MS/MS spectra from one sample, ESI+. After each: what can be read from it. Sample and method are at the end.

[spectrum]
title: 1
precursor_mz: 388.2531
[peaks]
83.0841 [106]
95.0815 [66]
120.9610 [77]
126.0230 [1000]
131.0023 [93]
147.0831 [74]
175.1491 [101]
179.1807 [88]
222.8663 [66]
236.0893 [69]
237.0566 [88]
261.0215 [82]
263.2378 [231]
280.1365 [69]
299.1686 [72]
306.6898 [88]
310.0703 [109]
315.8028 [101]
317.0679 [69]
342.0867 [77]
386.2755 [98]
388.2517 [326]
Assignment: Likely the lipid FA 18:2 amide of taurine (C20H37NO4S, [M+H]+). Confidence 0.75. Retention time: 496 s.

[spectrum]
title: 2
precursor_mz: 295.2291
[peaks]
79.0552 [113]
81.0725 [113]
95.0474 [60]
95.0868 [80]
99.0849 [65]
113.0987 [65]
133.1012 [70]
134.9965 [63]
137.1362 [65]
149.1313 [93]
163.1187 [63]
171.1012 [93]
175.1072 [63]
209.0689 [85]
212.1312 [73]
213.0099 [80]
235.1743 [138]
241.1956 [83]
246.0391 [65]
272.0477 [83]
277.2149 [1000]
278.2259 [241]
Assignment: Ion formula probably C18H31O3+. Confidence 0.69. Retention time: 513 s.

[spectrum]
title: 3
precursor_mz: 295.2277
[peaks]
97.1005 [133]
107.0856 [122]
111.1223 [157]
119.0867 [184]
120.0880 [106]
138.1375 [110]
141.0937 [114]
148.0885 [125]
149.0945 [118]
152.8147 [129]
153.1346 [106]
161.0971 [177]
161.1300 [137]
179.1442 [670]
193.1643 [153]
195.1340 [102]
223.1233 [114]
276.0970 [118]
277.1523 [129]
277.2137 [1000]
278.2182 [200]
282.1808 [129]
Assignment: Ion C18H31O3+, likely [M+H]+ of C18H30O3; structure open. Retention time: 507 s.

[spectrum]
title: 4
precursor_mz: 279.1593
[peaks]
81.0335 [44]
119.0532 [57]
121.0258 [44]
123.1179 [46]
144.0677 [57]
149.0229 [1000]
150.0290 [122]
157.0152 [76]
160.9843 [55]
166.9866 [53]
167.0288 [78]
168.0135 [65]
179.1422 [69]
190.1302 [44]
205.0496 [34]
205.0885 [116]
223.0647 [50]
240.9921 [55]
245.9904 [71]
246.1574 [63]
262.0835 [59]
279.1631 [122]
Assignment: [M+H]+ of C16H22O4; a weak lead is Dibutyl phthalate, CCCCOC(=O)c1ccccc1C(=O)OCCCC or something close to it. Likely class: Benzene and substituted derivatives. A better scan would help confirm this. Confidence 0.51. Retention time: 522 s.
Candidates for C16H22O4 [M+H]+, with the chance of each: 30% Dibutyl phthalate, CCCCOC(=O)c1ccccc1C(=O)OCCCC | 12% Butyl isobutyl phthalate, CCCCOC(=O)c1ccccc1C(=O)OCC(C)C | 58% none of these

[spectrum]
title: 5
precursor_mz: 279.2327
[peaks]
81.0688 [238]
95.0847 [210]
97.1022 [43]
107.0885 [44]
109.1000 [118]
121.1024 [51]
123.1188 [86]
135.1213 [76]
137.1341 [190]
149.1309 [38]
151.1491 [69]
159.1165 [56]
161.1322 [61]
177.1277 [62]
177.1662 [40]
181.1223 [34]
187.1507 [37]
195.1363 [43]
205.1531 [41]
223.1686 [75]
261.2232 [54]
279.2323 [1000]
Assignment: Mass differences fit H2O to 261.2232. Ion formula C18H31O2+; adduct and structure open. A better scan would help confirm this. Retention time: 494 s.

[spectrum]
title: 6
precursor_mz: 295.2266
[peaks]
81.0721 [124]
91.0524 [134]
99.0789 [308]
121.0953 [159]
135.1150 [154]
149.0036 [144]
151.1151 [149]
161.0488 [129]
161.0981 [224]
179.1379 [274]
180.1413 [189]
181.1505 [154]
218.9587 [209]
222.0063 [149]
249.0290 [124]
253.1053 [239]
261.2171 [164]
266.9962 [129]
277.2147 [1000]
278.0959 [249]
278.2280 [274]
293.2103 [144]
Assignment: Ion formula probably C18H31O3+. Much of the strong signal is not assigned to this ion. Retention time: 507 s.

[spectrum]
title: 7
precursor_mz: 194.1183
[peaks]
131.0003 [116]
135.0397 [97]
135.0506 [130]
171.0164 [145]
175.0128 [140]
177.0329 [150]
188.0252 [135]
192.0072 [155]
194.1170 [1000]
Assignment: Ion formula probably C11H16NO2+. A better scan would help confirm this. Retention time: 498 s.

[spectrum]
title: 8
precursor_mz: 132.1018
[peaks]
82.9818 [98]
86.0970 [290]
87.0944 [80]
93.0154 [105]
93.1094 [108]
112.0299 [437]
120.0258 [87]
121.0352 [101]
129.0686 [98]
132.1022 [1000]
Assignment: Mass differences fit CH2O2 to 86.0970. Ion C6H14NO2+, likely [M+H]+ of C6H13NO2; structure open. Retention time: 511 s.

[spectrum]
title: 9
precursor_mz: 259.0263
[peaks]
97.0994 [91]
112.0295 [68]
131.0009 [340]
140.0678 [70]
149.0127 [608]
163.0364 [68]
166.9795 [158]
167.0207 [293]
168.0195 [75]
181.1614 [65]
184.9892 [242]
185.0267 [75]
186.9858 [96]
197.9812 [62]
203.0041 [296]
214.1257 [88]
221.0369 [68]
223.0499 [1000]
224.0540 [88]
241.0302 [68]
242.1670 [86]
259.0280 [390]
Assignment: Likely metal adduct ion. Confidence 0.63. Retention time: 497 s.

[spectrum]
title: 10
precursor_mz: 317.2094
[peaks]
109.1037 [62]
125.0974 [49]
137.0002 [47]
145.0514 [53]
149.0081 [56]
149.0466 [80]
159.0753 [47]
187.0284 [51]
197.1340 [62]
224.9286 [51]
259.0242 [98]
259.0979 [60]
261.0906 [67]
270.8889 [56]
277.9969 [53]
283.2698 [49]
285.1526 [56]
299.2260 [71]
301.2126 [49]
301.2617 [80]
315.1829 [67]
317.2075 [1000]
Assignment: Ion formula C18H30NaO3+; adduct and structure open. Another ion of the same compound would help confirm this. Retention time: 507 s.

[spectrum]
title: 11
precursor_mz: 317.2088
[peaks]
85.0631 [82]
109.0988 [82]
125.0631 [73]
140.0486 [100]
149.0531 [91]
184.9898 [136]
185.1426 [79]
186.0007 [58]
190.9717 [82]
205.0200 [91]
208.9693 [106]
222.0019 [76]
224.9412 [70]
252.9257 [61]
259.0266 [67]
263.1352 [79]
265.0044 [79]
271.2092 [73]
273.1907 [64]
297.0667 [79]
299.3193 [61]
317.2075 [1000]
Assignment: Ion formula C18H30NaO3+; adduct and structure open. Another ion of the same compound would help confirm this. Retention time: 510 s.

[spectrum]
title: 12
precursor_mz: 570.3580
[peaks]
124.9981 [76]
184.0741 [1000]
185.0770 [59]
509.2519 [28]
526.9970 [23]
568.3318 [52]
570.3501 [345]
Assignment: Ion C30H53NO7P+, likely [M+H]+ of C30H52NO7P; structure open. Likely class: Glycerophospholipids. A better scan would help confirm this. Confidence 0.88. Retention time: 497 s.

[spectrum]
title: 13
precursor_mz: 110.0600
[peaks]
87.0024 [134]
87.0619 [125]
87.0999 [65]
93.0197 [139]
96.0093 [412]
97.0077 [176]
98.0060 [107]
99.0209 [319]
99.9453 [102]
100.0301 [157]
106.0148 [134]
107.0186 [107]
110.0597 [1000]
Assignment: Ion formula probably C6H8NO+. A better scan would help confirm this. Much of the strong signal is not assigned to this ion. Retention time: 489 s.

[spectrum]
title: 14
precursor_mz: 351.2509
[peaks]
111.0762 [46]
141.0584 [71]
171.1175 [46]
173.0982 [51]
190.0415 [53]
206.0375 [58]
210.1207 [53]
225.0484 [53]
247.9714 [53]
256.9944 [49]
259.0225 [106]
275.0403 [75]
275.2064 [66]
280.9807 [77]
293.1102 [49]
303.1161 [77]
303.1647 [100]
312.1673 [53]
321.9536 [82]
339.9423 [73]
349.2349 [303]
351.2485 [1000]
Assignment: Ion formula C19H36NaO4+; adduct and structure open. Another ion of the same compound would help confirm this. Retention time: 507 s.

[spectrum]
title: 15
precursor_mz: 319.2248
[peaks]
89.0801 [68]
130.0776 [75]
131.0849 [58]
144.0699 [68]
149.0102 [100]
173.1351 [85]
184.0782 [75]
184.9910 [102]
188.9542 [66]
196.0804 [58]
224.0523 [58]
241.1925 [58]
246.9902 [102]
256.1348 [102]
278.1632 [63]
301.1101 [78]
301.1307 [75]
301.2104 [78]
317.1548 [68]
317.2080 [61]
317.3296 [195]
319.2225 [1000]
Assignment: Ion formula C18H32NaO3+; adduct and structure open. Another ion of the same compound would help confirm this. Retention time: 495 s.

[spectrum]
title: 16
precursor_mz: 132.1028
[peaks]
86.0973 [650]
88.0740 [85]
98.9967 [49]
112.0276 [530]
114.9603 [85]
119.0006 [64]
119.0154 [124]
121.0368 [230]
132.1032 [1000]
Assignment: Mass differences fit CH2O2 to 86.0973. Ion C6H14NO2+, likely [M+H]+ of C6H13NO2; structure open. Retention time: 487 s.

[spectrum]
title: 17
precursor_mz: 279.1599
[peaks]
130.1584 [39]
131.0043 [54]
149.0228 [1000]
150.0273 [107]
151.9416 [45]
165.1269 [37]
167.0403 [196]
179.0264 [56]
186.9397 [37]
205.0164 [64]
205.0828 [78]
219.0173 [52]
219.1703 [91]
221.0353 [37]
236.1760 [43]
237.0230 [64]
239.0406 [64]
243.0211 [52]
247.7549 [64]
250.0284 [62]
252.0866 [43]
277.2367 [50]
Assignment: [M+H]+ of C16H22O4; a weak lead is Dibutyl phthalate, CCCCOC(=O)c1ccccc1C(=O)OCCCC or something close to it. Likely class: Benzene and substituted derivatives. Confidence 0.63. Retention time: 524 s.
Candidates for C16H22O4 [M+H]+, with the chance of each: 22% Dibutyl phthalate, CCCCOC(=O)c1ccccc1C(=O)OCCCC | 8% Butyl isobutyl phthalate, CCCCOC(=O)c1ccccc1C(=O)OCC(C)C | 70% none of these

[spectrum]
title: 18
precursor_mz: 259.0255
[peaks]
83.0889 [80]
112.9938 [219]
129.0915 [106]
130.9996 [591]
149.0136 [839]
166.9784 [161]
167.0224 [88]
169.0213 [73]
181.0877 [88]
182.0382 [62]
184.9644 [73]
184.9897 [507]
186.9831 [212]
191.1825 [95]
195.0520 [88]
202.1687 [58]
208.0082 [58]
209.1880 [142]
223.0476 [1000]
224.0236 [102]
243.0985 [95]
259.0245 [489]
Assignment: Likely metal adduct ion. Confidence 0.63. Retention time: 500 s.

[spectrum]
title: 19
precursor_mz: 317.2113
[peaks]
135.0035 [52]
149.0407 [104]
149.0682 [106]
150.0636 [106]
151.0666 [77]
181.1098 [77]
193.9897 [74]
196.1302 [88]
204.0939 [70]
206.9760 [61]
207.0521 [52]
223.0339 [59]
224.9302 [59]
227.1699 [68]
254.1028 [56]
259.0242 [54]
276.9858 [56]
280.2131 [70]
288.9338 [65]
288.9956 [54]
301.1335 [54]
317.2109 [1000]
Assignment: Ion formula C18H30NaO3+; adduct and structure open. Another ion of the same compound would help confirm this. Retention time: 512 s.

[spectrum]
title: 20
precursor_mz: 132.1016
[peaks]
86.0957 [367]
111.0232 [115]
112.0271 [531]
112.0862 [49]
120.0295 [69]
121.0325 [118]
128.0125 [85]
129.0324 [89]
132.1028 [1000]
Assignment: Mass differences fit CH2O2 to 86.0957. Ion C6H14NO2+, likely [M+H]+ of C6H13NO2; structure open. Retention time: 514 s.

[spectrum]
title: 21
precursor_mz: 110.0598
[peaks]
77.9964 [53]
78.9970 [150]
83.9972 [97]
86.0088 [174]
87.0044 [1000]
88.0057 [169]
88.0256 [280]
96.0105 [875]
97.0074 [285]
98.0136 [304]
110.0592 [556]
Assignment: Ion formula probably C6H8NO+. Much of the strong signal is not assigned to this ion. Retention time: 492 s.

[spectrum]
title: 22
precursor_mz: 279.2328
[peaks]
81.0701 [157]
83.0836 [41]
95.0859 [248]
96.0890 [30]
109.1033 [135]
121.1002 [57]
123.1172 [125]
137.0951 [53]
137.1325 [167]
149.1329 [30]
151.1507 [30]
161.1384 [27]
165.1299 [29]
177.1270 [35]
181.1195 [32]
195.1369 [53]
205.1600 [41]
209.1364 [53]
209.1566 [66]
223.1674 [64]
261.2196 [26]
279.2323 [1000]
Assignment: Ion formula C18H31O2+; adduct and structure open. A better scan would help confirm this. Confidence 0.98. Retention time: 495 s.

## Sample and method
Sample origin: Mus musculus
MS platform: maXis
Study design: Metabolomics of a mouse model of autism induced by maternal immune stimulation (poly I:C) in pregnant mice, with offspring or dams carrying or not Streptococcus colonization. Many tissues and biofluids (feces, brain, liver, placenta, intestine, serum, urine) were sampled.
Preparation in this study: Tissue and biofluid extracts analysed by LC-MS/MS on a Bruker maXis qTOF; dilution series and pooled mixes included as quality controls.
Treatment: saline, Streptococcus
Material: liver
Title: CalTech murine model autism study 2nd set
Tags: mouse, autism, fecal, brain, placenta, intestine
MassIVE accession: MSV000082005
